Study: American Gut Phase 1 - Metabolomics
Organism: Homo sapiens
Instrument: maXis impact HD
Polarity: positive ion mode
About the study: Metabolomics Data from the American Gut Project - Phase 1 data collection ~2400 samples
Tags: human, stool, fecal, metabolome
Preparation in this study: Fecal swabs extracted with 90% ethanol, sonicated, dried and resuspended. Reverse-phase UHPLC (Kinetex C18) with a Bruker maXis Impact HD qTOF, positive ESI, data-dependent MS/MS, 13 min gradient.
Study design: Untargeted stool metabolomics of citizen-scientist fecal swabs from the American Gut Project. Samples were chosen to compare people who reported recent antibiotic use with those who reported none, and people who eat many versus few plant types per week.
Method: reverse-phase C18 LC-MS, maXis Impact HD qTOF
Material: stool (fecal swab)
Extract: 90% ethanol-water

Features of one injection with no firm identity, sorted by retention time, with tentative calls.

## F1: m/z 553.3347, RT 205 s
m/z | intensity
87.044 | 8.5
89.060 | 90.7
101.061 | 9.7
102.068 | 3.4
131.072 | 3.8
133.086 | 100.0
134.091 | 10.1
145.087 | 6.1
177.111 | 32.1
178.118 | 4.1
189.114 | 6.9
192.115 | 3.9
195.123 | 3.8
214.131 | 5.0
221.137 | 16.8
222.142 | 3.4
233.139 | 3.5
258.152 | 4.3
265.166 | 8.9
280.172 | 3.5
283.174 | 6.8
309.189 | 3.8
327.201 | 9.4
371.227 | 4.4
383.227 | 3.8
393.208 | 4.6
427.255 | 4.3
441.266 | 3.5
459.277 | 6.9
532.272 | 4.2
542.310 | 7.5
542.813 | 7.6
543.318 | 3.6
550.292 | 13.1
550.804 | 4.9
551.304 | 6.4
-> By mass alone: 145.087 C7H13O3+, 101.061 C5H9O2+, 89.060 C4H9O2+, 87.044 C4H7O2+. Possible markers: 89.060 (polyethylene glycol unit).

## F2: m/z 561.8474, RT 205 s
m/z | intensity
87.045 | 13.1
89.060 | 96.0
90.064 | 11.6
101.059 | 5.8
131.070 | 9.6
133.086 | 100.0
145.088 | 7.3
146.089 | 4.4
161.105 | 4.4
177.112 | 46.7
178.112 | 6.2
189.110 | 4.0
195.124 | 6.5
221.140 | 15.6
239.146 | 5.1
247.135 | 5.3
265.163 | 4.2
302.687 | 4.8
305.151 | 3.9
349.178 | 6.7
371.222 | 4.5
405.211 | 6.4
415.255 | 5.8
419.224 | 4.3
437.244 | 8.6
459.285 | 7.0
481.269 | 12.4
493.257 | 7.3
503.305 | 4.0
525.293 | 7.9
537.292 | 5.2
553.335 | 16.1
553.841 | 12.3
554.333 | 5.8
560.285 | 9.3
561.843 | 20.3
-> By mass alone: 89.060 C4H9O2+, 87.045 C4H7O2+. Possible markers: 89.060 (polyethylene glycol unit).

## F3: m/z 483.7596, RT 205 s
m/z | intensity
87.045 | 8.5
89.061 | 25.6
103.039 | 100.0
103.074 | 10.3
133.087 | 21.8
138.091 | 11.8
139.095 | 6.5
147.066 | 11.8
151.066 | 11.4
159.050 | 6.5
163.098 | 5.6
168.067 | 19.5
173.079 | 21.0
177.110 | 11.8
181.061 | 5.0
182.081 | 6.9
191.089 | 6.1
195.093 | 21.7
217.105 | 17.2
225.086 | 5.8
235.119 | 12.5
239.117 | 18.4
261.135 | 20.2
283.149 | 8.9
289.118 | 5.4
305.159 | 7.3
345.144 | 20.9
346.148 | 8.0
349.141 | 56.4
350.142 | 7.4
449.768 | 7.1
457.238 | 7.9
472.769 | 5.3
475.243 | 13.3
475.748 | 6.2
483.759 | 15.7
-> By mass alone: 133.087 C6H13O3+, 103.039 C4H7O3+, 89.061 C4H9O2+, 87.045 C4H7O2+. Possible markers: 133.087 (polyethylene glycol unit), 89.061 (polyethylene glycol unit).

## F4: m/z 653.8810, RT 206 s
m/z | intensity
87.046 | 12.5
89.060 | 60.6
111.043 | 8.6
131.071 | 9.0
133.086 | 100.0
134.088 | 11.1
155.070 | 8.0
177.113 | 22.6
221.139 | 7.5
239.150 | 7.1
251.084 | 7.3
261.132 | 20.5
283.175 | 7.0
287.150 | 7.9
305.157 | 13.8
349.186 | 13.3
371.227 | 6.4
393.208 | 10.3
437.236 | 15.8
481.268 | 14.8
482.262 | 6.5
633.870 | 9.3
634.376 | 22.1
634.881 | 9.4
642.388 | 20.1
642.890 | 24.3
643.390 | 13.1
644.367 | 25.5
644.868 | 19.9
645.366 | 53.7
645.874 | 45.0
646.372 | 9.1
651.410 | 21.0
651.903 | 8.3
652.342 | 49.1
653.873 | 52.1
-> By mass alone: 131.071 C6H11O3+, 89.060 C4H9O2+. Possible markers: 89.060 (polyethylene glycol unit).

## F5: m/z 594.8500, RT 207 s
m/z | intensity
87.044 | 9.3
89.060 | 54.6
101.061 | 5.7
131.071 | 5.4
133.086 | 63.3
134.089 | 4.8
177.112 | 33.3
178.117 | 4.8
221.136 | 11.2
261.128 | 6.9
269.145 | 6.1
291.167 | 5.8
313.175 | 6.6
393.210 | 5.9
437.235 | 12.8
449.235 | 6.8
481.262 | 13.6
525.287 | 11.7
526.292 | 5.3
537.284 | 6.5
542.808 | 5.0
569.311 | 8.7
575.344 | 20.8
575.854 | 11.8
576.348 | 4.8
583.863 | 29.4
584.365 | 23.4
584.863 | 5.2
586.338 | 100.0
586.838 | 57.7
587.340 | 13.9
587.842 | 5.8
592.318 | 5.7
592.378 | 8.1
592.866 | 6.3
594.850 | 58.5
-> By mass alone: 131.071 C6H11O3+, 101.061 C5H9O2+, 89.060 C4H9O2+, 87.044 C4H7O2+. Possible markers: 89.060 (polyethylene glycol unit).

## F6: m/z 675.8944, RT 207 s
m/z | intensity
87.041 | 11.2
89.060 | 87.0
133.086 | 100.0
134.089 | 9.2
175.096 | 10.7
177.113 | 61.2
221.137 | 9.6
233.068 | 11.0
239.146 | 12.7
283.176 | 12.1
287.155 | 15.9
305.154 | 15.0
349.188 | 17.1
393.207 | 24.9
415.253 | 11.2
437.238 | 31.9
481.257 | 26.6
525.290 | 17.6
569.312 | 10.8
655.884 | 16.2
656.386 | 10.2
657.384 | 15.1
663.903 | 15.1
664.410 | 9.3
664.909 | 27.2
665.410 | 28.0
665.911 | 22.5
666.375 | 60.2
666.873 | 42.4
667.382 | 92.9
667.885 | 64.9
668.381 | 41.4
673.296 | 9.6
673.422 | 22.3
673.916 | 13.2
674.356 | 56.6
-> By mass alone: 133.086 C6H13O3+, 89.060 C4H9O2+. Possible markers: 133.086 (polyethylene glycol unit), 89.060 (polyethylene glycol unit).

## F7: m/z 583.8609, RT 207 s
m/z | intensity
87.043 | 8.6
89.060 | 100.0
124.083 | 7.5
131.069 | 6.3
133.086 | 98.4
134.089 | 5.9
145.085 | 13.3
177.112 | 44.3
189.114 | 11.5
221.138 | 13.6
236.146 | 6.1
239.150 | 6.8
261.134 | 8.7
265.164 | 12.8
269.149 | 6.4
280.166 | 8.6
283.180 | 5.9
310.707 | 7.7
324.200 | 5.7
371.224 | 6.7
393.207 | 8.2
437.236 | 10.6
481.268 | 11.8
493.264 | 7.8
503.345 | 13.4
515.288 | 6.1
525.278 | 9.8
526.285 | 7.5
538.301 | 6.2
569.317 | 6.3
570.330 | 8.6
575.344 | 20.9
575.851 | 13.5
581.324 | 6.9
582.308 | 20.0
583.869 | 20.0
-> By mass alone: 89.060 C4H9O2+, 87.043 C4H7O2+. Possible markers: 89.060 (polyethylene glycol unit).

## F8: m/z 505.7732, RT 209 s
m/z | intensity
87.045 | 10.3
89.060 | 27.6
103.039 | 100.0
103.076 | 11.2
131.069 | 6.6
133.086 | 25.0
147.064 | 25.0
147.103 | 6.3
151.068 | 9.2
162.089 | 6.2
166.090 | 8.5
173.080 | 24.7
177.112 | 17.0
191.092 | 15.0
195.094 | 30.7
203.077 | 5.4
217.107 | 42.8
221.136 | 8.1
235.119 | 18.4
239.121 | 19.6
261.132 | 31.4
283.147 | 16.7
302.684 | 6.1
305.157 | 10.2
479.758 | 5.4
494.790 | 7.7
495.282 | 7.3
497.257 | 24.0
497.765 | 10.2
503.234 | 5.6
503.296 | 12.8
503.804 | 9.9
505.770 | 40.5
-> By mass alone: 103.076 C5H11O2+, 103.039 C4H7O3+, 89.060 C4H9O2+, 87.045 C4H7O2+. Possible markers: 89.060 (polyethylene glycol unit).

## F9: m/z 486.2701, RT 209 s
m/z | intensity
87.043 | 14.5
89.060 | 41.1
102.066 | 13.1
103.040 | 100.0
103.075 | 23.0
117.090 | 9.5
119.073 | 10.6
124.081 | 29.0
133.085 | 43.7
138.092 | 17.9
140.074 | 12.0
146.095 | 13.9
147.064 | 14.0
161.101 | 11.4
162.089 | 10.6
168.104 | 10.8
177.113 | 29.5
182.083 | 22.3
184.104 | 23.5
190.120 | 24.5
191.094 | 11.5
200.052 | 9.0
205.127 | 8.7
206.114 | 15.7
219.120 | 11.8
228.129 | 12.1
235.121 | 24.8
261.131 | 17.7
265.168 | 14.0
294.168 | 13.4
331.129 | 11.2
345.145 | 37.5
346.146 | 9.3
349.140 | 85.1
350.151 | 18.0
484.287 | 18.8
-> By mass alone: 138.092 C8H12NO+, 103.040 C4H7O3+, 102.066 C3H8N3O+, 89.060 C4H9O2+. Possible markers: 89.060 (polyethylene glycol unit).

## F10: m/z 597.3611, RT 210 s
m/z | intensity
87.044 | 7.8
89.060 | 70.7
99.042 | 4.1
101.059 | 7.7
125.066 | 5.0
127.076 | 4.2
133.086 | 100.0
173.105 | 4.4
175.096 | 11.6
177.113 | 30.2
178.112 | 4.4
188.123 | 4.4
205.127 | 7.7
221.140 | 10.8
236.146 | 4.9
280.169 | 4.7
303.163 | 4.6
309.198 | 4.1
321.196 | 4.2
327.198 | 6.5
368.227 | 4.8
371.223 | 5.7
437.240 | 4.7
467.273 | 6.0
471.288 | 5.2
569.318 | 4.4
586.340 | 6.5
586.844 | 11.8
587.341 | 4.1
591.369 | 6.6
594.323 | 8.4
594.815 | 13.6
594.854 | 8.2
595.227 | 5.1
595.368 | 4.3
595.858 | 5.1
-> By mass alone: 89.060 C4H9O2+, 87.044 C4H7O2+. Possible markers: 89.060 (polyethylene glycol unit).

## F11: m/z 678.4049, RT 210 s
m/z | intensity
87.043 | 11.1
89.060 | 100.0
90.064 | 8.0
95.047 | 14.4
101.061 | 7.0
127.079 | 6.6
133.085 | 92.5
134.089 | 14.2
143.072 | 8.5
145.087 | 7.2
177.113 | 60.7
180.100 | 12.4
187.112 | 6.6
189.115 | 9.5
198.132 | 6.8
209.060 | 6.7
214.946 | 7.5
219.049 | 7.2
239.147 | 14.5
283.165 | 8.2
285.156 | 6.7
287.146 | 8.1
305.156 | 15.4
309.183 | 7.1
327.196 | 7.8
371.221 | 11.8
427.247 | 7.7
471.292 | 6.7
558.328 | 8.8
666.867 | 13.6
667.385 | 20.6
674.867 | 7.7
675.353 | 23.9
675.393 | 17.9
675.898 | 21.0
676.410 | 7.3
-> By mass alone: 145.087 C7H13O3+, 89.060 C4H9O2+. Possible markers: 89.060 (polyethylene glycol unit).

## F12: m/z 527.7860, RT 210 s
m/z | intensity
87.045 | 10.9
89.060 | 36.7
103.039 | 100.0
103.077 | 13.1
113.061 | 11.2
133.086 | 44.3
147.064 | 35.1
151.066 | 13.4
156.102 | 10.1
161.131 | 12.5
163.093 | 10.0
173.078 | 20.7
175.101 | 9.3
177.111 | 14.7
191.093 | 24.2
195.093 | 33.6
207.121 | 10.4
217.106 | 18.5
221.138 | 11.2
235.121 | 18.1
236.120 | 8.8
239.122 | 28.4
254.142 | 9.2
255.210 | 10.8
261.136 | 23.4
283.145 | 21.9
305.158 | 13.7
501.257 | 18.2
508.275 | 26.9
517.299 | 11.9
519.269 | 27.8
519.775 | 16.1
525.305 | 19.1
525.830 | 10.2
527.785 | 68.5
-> By mass alone: 133.086 C6H13O3+, 113.061 C6H9O2+, 103.039 C4H7O3+, 89.060 C4H9O2+. Possible markers: 133.086 (polyethylene glycol unit), 89.060 (polyethylene glycol unit).

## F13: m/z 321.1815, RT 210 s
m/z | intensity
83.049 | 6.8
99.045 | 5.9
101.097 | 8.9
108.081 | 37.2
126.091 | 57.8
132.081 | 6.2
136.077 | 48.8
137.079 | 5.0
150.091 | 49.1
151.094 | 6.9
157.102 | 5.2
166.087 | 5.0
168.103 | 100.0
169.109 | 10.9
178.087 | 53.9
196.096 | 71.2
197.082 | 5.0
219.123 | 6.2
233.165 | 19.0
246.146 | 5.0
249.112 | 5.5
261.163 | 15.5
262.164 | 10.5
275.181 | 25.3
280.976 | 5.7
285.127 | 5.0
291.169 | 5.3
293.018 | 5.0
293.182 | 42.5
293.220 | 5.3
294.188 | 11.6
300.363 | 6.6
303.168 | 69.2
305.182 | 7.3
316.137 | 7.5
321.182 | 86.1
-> Best ion formula, uncertain: C17H25N2O4+.

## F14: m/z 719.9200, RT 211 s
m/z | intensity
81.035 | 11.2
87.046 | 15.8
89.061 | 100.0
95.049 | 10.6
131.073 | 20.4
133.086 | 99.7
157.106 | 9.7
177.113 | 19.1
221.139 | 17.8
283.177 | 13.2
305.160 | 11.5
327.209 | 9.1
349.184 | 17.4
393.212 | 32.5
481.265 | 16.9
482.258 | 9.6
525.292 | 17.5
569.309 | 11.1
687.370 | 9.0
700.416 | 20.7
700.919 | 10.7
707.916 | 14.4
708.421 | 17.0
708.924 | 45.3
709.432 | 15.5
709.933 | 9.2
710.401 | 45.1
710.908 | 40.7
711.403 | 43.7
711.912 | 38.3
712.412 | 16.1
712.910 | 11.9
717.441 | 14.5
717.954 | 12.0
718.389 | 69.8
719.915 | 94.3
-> By mass alone: 89.061 C4H9O2+, 81.035 C5H5O+. Possible markers: 89.061 (polyethylene glycol unit).

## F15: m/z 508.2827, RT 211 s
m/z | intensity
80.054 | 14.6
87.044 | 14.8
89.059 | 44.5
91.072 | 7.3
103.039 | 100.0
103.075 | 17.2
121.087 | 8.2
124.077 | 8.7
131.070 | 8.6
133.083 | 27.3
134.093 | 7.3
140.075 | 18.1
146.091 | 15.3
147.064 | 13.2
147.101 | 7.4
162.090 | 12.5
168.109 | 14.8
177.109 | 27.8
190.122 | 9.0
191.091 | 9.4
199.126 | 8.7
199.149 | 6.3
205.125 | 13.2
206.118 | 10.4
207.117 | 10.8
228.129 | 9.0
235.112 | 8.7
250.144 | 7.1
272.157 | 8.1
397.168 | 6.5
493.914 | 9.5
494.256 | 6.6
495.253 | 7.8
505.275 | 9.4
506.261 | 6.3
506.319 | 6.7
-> By mass alone: 121.087 C5H13O3+, 103.039 C4H7O3+, 89.059 C4H9O2+, 87.044 C4H7O2+. Possible markers: 89.059 (polyethylene glycol unit).

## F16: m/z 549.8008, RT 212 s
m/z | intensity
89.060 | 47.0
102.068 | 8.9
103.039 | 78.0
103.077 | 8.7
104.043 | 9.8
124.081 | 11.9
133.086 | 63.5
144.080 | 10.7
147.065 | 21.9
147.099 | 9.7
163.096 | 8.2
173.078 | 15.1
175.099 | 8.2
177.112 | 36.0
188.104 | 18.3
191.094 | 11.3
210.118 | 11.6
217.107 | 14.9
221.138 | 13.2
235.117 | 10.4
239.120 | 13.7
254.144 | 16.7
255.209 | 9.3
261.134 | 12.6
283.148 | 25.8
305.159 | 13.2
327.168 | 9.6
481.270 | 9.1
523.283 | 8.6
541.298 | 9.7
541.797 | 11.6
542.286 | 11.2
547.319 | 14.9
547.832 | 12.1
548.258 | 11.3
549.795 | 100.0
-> By mass alone: 133.086 C6H13O3+, 103.039 C4H7O3+, 89.060 C4H9O2+. Possible markers: 133.086 (polyethylene glycol unit), 89.060 (polyethylene glycol unit).
